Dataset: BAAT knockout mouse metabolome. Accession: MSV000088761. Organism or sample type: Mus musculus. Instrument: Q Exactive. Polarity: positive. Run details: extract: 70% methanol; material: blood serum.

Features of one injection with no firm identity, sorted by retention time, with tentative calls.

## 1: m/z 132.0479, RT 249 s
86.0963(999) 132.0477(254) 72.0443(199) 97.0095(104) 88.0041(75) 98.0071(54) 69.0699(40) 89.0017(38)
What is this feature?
Ion formula C5H10NOS+; adduct and structure open. May be an in-source fragment. Some main peaks are unassigned, so the spectrum may be mixed.

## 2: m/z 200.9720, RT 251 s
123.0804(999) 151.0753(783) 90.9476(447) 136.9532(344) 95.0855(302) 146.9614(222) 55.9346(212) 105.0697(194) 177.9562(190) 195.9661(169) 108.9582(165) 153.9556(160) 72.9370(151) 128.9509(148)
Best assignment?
Probably not a sample metabolite as such: iron adduct ion, FeC5H7NO4+. A better scan would help confirm this. Estimated probability 0.93.

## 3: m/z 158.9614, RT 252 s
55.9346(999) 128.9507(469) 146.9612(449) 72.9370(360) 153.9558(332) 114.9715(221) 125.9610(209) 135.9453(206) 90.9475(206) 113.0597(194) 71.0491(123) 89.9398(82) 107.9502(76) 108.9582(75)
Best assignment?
Reads as inorganic or metal-containing ion. Estimated probability 0.80.
